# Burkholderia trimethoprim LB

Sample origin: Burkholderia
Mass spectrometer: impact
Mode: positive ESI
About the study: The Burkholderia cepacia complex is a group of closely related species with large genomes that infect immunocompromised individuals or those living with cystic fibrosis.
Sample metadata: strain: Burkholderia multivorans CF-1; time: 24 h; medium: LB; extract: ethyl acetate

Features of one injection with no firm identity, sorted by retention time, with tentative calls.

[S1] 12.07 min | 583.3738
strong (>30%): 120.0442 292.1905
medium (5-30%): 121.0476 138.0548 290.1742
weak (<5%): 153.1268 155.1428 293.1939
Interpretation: Ion formula probably C34H51N2O6+. Estimated probability 0.83.
Peaks: 292.1905: C17H26NO3+; 290.1742: C17H24NO3+; 138.0548: C7H8NO2+; 120.0442: C7H6NO+
Chance of each structure for C17H25NO3 [2M+H]+: 2-(decanoylamino)benzoic acid, CCCCCCCCCC(=O)Nc1ccccc1C(=O)O 0.30; decanoyl 2-aminobenzoate, CCCCCCCCCC(=O)OC(=O)c1ccccc1N 0.06; not listed 0.64

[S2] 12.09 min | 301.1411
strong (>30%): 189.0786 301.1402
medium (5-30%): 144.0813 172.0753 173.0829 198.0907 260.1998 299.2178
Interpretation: Small ions: 144.0813 C10H10N+. No confident formula. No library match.

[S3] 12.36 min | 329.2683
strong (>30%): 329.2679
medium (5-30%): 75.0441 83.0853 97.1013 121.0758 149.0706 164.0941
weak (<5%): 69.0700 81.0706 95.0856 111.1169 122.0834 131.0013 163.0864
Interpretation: The ion is C19H37O4+. A better scan would help confirm this.

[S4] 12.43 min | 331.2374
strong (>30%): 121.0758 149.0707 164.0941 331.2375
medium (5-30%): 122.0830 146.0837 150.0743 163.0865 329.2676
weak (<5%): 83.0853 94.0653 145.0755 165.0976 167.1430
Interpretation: Ion formula probably C20H31N2O2+. Estimated probability 0.82.
Peaks: 331.2375: precursor; 167.1430: C11H19O+; 164.0941: C9H12N2O+•; 163.0865: C9H11N2O+; 149.0707: C8H9N2O+; 145.0755: C9H9N2+; 122.0830: C7H10N2+•; 121.0758: C7H9N2+; 94.0653: C6H8N+

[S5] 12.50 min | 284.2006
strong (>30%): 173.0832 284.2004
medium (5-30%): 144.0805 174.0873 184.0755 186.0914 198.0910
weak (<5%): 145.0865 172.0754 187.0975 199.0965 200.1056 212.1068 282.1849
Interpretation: Tentatively 3-methyl-2-[(E)-non-2-enyl]-1H-quinolin-4-one, CCCCCCC=CCc1[nH]c2ccccc2c(=O)c1C (C19H25NO, [M+H]+). Likely class: Quinolines and derivatives. Estimated probability 0.62.
Peaks: 284.2004: precursor; 212.1068: C14H14NO+ (C5H12 lost); 198.0910: C13H12NO+ (C6H14 lost); 186.0914: C12H12NO+ (C7H14 lost); 184.0755: C12H10NO+; 173.0832: C11H11NO+•; 172.0754: C11H10NO+; 144.0805: C10H10N+
Chance of each structure for C19H25NO [M+H]+: 3-methyl-2-[(E)-non-2-enyl]-1H-quinolin-4-one, CCCCCCC=CCc1[nH]c2ccccc2c(=O)c1C 0.62; 2-methyl-3-[(Z)-non-2-enyl]-1H-quinolin-4-one, CCCCCCC=CCc1c(C)[nH]c2ccccc2c1=O 0.06; not listed 0.32

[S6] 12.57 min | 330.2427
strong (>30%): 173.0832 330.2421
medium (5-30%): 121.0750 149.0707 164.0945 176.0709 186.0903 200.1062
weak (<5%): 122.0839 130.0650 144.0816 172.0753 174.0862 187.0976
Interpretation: Ion formula probably C21H32NO2+. Estimated probability 0.61.
Peaks: 330.2421: precursor; 200.1062: C13H14NO+; 186.0903: C12H12NO+; 176.0709: C10H10NO2+; 173.0832: C11H11NO+•; 172.0753: C11H10NO+; 144.0816: C10H10N+; 130.0650: C9H8N+
Chance of each structure for C21H31NO2 [M+H]+: 1-hydroxy-3-methyl-2-undecylquinolin-4-one, CCCCCCCCCCCc1c(C)c(=O)c2ccccc2n1O 0.21; 1-hydroxy-2-methyl-3-undecylquinolin-4-one, CCCCCCCCCCCc1c(C)n(O)c2ccccc2c1=O 0.07; 2-dodecyl-1-hydroxyquinolin-4-one, CCCCCCCCCCCCc1cc(=O)c2ccccc2n1O 0.05; not listed 0.67

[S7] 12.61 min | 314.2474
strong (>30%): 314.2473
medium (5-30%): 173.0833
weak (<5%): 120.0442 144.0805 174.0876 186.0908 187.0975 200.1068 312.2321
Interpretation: Likely 3-methyl-2-undecyl-1H-quinolin-4-one, CCCCCCCCCCCc1[nH]c2ccccc2c(=O)c1C or a close isomer (C21H31NO, [M+H]+). Estimated probability 0.70.
Peaks: 314.2473: precursor; 200.1068: C13H14NO+; 186.0908: C12H12NO+; 173.0833: C11H11NO+•; 144.0805: C10H10N+; 120.0442: C7H6NO+
Chance of each structure for C21H31NO [M+H]+: 3-methyl-2-undecyl-1H-quinolin-4-one, CCCCCCCCCCCc1[nH]c2ccccc2c(=O)c1C 0.70; not listed 0.30

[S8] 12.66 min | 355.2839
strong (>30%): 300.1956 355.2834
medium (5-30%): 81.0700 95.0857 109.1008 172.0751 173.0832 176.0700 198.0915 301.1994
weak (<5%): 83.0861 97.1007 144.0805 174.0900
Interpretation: Small ions: 109.1008 C8H13+, 95.0857 C7H11+, 81.0700 C6H9+. No confident formula. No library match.

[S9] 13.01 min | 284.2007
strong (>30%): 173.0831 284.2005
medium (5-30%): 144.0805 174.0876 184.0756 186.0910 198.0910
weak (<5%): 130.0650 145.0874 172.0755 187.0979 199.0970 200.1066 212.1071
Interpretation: Tentatively 3-methyl-2-[(E)-non-2-enyl]-1H-quinolin-4-one, CCCCCCC=CCc1[nH]c2ccccc2c(=O)c1C (C19H25NO, [M+H]+). Estimated probability 0.62.
Peaks: 284.2005: precursor; 212.1071: C14H14NO+ (C5H12 lost); 200.1066: C13H14NO+ (C6H12 lost); 198.0910: C13H12NO+ (C6H14 lost); 186.0910: C12H12NO+ (C7H14 lost); 184.0756: C12H10NO+; 173.0831: C11H11NO+•; 172.0755: C11H10NO+; 144.0805: C10H10N+
Chance of each structure for C19H25NO [M+H]+: 3-methyl-2-[(E)-non-2-enyl]-1H-quinolin-4-one, CCCCCCC=CCc1[nH]c2ccccc2c(=O)c1C 0.62; 2-methyl-3-[(Z)-non-2-enyl]-1H-quinolin-4-one, CCCCCCC=CCc1c(C)[nH]c2ccccc2c1=O 0.06; not listed 0.32

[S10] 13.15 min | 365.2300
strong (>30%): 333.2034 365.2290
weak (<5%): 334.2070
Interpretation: Ion C19H34NaO5+, likely [M+Na]+ of C19H34O5; structure open. Estimated probability 0.97.
Peaks: 365.2290: precursor; 333.2034: C18H30NaO4+ (CH4O lost)

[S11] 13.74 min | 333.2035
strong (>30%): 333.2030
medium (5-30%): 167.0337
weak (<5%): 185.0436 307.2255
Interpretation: The ion is C18H30NaO4+. Another ion of the same compound would help confirm this.

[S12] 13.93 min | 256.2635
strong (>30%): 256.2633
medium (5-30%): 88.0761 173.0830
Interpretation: The ion is C16H34NO+. A better scan would help confirm this.

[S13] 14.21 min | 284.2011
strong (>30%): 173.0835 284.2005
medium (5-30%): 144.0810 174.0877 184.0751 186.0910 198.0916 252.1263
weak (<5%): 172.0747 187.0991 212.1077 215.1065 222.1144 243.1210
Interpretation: Tentatively 3-methyl-2-[(E)-non-2-enyl]-1H-quinolin-4-one, CCCCCCC=CCc1[nH]c2ccccc2c(=O)c1C (C19H25NO, [M+H]+). Likely class: Quinolines and derivatives. Estimated probability 0.60.
Peaks: 284.2005: precursor; 212.1077: C14H14NO+ (C5H12 lost); 198.0916: C13H12NO+ (C6H14 lost); 186.0910: C12H12NO+ (C7H14 lost); 184.0751: C12H10NO+; 173.0835: C11H11NO+•; 172.0747: C11H10NO+; 144.0810: C10H10N+
Chance of each structure for C19H25NO [M+H]+: 3-methyl-2-[(E)-non-2-enyl]-1H-quinolin-4-one, CCCCCCC=CCc1[nH]c2ccccc2c(=O)c1C 0.60; 2-methyl-3-[(Z)-non-2-enyl]-1H-quinolin-4-one, CCCCCCC=CCc1c(C)[nH]c2ccccc2c1=O 0.06; not listed 0.34

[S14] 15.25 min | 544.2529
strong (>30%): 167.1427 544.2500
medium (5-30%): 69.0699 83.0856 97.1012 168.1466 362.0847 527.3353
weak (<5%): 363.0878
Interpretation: Small ions: 167.1427 C11H19O+, 97.1012 C7H13+, 83.0856 C6H11+, 69.0699 C5H9+. No confident formula. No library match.

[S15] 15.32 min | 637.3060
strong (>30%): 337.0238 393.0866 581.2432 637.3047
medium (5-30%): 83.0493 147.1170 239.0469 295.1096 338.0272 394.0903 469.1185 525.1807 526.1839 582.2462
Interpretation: Ion formula probably C33H51O8P2+. Estimated probability 0.58.
Peaks: 637.3047: precursor; 581.2432: C29H43O8P2+ (C4H8 lost); 525.1807: C25H35O8P2+; 469.1185: C21H27O8P2+; 393.0866: C15H23O8P2+; 337.0238: C11H15O8P2+; 295.1096: C15H20O4P+; 239.0469: C11H12O4P+; 147.1170: C11H15+; 83.0493: C5H7O+
Chance of each structure for C33H50O8P2 [M+H]+: CC(C)(C)c1ccc(OP2(=O)OCC3(CO2)COP(=O)(Oc2ccc(C(C)(C)C)cc2C(C)(C)C)OC3)c(C(C)(C)C)c1 0.47; not listed 0.53

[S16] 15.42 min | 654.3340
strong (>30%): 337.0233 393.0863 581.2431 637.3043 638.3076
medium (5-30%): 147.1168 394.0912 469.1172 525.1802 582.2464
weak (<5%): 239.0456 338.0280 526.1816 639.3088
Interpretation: Small ions: 147.1168 C11H15+. Ranked ion formulas (unconfirmed): C42H44N3O4+ (score 0.12, explains 73%); C37H47F3N3O2S+ (score 0.10, explains 81%); C39H45FN3O5+ (score 0.09, explains 76%). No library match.

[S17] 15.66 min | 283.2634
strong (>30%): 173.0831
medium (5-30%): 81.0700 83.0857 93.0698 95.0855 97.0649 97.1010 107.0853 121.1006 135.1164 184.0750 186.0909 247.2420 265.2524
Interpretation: Ion C18H35O2+, likely [M+H]+ of C18H34O2; structure open. Estimated probability 0.72.
Peaks: 265.2524: C18H33O+ (H2O lost); 247.2420: C18H31+ (2 H2O lost); 135.1164: C10H15+; 121.1006: C9H13+; 107.0853: C8H11+; 97.1010: C7H13+; 97.0649: C6H9O+; 95.0855: C7H11+; 93.0698: C7H9+; 83.0857: C6H11+; 81.0700: C6H9+

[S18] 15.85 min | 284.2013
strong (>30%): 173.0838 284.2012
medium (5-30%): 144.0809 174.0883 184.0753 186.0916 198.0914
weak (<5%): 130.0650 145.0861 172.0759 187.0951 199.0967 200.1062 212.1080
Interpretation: Tentatively 3-methyl-2-[(E)-non-2-enyl]-1H-quinolin-4-one, CCCCCCC=CCc1[nH]c2ccccc2c(=O)c1C (C19H25NO, [M+H]+). Estimated probability 0.62.
Peaks: 284.2012: precursor; 200.1062: C13H14NO+ (C6H12 lost); 198.0914: C13H12NO+ (C6H14 lost); 186.0916: C12H12NO+ (C7H14 lost); 184.0753: C12H10NO+; 173.0838: C11H11NO+•; 172.0759: C11H10NO+; 144.0809: C10H10N+; 130.0650: C9H8N+
Chance of each structure for C19H25NO [M+H]+: 3-methyl-2-[(E)-non-2-enyl]-1H-quinolin-4-one, CCCCCCC=CCc1[nH]c2ccccc2c(=O)c1C 0.62; 2-methyl-3-[(Z)-non-2-enyl]-1H-quinolin-4-one, CCCCCCC=CCc1c(C)[nH]c2ccccc2c1=O 0.06; not listed 0.32

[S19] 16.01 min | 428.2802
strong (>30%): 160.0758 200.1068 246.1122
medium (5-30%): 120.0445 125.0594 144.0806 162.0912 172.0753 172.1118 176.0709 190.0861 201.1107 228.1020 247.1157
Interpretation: Ranked ion formulas (unconfirmed): C26H38NO4+ (score 0.64, explains 91%). Assuming C26H38NO4+: fragment formulas: 246.1122 C14H16NO3+, 228.1020 C14H14NO2+, 200.1068 C13H14NO+, 190.0861 C11H12NO2+, 176.0709 C10H10NO2+, 172.1118 C12H14N+, 172.0753 C11H10NO+, 162.0912 C10H12NO+, 160.0758 C10H10NO+, 144.0806 C10H10N+, 125.0594 C7H9O2+, 120.0445 C7H6NO+. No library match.

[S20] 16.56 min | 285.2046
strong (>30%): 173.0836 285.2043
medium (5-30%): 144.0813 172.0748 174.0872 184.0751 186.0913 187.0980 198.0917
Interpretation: Ion C19H26NO+, likely [M+H]+ of C19H25NO; structure open. Likely class: Quinolines and derivatives. What was isolated is the M+1 isotope of that ion. Estimated probability 0.80.

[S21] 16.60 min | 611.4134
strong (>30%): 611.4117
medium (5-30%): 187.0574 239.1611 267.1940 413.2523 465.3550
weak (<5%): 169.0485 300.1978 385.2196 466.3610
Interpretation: [M+Na]+ of C32H60O9; a weak lead is CCCCCCCCCCCC(CC(=O)OC(CCCCCCCCC)CC(=O)O)OC1OC(C)C(O)C(O)C1O or something close to it. Estimated probability 0.52.
Peaks: 611.4117: precursor; 465.3550: C26H50NaO5+; 385.2196: C18H34NaO7+; 239.1611: C12H24NaO3+; 187.0574: C6H12NaO5+; 169.0485: C8H9O4+
Chance of each structure for C32H60O9 [M+Na]+: CCCCCCCCCCCC(CC(=O)OC(CCCCCCCCC)CC(=O)O)OC1OC(C)C(O)C(O)C1O 0.36; CCCCCCCCCCCC(CC(=O)O)OC(=O)CC(CCCCCCCCC)OC1OC(C)C(O)C(O)C1O (in silico) 0.09; not listed 0.55

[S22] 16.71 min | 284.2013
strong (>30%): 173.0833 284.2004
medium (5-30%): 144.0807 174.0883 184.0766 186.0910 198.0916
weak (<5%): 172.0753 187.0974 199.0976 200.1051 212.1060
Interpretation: Tentatively 3-methyl-2-[(E)-non-2-enyl]-1H-quinolin-4-one, CCCCCCC=CCc1[nH]c2ccccc2c(=O)c1C (C19H25NO, [M+H]+). Estimated probability 0.62.
Peaks: 284.2004: precursor; 212.1060: C14H14NO+ (C5H12 lost); 198.0916: C13H12NO+ (C6H14 lost); 186.0910: C12H12NO+ (C7H14 lost); 173.0833: C11H11NO+•; 172.0753: C11H10NO+; 144.0807: C10H10N+
Chance of each structure for C19H25NO [M+H]+: 3-methyl-2-[(E)-non-2-enyl]-1H-quinolin-4-one, CCCCCCC=CCc1[nH]c2ccccc2c(=O)c1C 0.62; 2-methyl-3-[(Z)-non-2-enyl]-1H-quinolin-4-one, CCCCCCC=CCc1c(C)[nH]c2ccccc2c1=O 0.06; not listed 0.32

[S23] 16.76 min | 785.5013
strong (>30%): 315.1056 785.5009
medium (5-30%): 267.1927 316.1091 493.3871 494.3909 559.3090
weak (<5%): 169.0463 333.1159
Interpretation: Likely CCCCCCCCCCCC(CC(=O)O)OC(=O)CC(CCCCCCCCCCC)OC1OC(C)C(O)C(O)C1OC1OC(C)C(O)C(O)C1O or a close isomer (C40H74O13, [M+Na]+). Estimated probability 0.72.
Peaks: 785.5009: precursor; 333.1159: C12H22NaO9+; 315.1056: C12H20NaO8+; 267.1927: C14H28NaO3+; 169.0463: C6H10NaO4+
Chance of each structure for C40H74O13 [M+Na]+: CCCCCCCCCCCC(CC(=O)O)OC(=O)CC(CCCCCCCCCCC)OC1OC(C)C(O)C(O)C1OC1OC(C)C(O)C(O)C1O 0.72; not listed 0.28

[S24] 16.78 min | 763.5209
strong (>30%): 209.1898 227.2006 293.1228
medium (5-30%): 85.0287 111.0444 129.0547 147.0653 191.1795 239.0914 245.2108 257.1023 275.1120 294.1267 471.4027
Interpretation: [M+H]+ of C40H74O13; a weak lead is CCCCCCCCCCCC(CC(=O)O)OC(=O)CC(CCCCCCCCCCC)OC1OC(C)C(O)C(O)C1OC1OC(C)C(O)C(O)C1O or something close to it. Likely class: Fatty Acyls. Estimated probability 0.55.
Peaks: 471.4027: C28H55O5+; 293.1228: C12H21O8+; 275.1120: C12H19O7+; 257.1023: C12H17O6+; 245.2108: C14H29O3+; 239.0914: C12H15O5+; 227.2006: C14H27O2+; 209.1898: C14H25O+; 191.1795: C14H23+; 147.0653: C6H11O4+; 129.0547: C6H9O3+; 111.0444: C6H7O2+; 85.0287: C4H5O2+
Chance of each structure for C40H74O13 [M+H]+: CCCCCCCCCCCC(CC(=O)O)OC(=O)CC(CCCCCCCCCCC)OC1OC(C)C(O)C(O)C1OC1OC(C)C(O)C(O)C1O 0.55; not listed 0.45

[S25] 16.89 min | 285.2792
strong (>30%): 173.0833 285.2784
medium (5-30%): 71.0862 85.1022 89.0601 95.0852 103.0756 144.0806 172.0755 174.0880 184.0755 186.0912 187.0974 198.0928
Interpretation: Ion formula probably C18H37O2+.

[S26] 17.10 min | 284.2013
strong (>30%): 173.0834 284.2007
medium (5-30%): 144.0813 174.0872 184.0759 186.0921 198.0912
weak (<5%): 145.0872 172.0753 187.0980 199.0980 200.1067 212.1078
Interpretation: Tentatively 3-methyl-2-[(E)-non-2-enyl]-1H-quinolin-4-one, CCCCCCC=CCc1[nH]c2ccccc2c(=O)c1C (C19H25NO, [M+H]+). Likely class: Quinolines and derivatives. Estimated probability 0.62.
Peaks: 284.2007: precursor; 212.1078: C14H14NO+ (C5H12 lost); 198.0912: C13H12NO+ (C6H14 lost); 186.0921: C12H12NO+ (C7H14 lost); 184.0759: C12H10NO+; 173.0834: C11H11NO+•; 172.0753: C11H10NO+; 144.0813: C10H10N+
Chance of each structure for C19H25NO [M+H]+: 3-methyl-2-[(E)-non-2-enyl]-1H-quinolin-4-one, CCCCCCC=CCc1[nH]c2ccccc2c(=O)c1C 0.62; 2-methyl-3-[(Z)-non-2-enyl]-1H-quinolin-4-one, CCCCCCC=CCc1c(C)[nH]c2ccccc2c1=O 0.06; not listed 0.32

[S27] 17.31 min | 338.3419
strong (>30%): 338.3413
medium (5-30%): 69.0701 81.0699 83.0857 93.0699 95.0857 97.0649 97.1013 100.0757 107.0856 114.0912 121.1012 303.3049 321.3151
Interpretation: Ion C22H44NO+, likely [M+H]+ of C22H43NO; structure open. Likely class: Fatty Acyls. Estimated probability 0.96.
Peaks: 338.3413: precursor; 321.3151: C22H41O+ (NH3 lost); 303.3049: C22H39+ (H2O + NH3 lost); 121.1012: C9H13+; 114.0912: C6H12NO+; 107.0856: C8H11+; 100.0757: C5H10NO+; 97.1013: C7H13+; 97.0649: C6H9O+; 95.0857: C7H11+; 93.0699: C7H9+; 83.0857: C6H11+; 81.0699: C6H9+; 69.0701: C5H9+

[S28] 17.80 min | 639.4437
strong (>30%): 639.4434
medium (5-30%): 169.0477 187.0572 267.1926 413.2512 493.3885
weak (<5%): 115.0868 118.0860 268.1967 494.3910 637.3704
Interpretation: [M+Na]+ of C34H64O9; a weak lead is CCCCCCCCCCCC(CC(=O)O)OC(=O)CC(CCCCCCCCCCC)OC1OC(C)C(O)C(O)C1O or something close to it. Estimated probability 0.52.
Peaks: 639.4434: precursor; 493.3885: C30H53O5+; 413.2512: C20H38NaO7+; 267.1926: C14H28NaO3+; 187.0572: C6H12NaO5+; 169.0477: C6H10NaO4+
Chance of each structure for C34H64O9 [M+Na]+: CCCCCCCCCCCC(CC(=O)O)OC(=O)CC(CCCCCCCCCCC)OC1OC(C)C(O)C(O)C1O 0.35; not listed 0.65

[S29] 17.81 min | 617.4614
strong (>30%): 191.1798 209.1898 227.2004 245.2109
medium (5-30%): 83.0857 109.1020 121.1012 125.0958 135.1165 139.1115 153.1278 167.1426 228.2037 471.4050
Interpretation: [M+H]+ of C34H64O9; a weak lead is CCCCCCCCCCCC(CC(=O)O)OC(=O)CC(CCCCCCCCCCC)OC1OC(C)C(O)C(O)C1O or something close to it. Estimated probability 0.52.
Peaks: 471.4050: C28H55O5+; 245.2109: C14H29O3+; 227.2004: C14H27O2+; 209.1898: C14H25O+; 191.1798: C14H23+; 167.1426: C11H19O+; 153.1278: C10H17O+; 139.1115: C9H15O+; 135.1165: C10H15+; 125.0958: C8H13O+; 121.1012: C9H13+; 109.1020: C8H13+; 83.0857: C6H11+
Chance of each structure for C34H64O9 [M+H]+: CCCCCCCCCCCC(CC(=O)O)OC(=O)CC(CCCCCCCCCCC)OC1OC(C)C(O)C(O)C1O 0.27; not listed 0.73
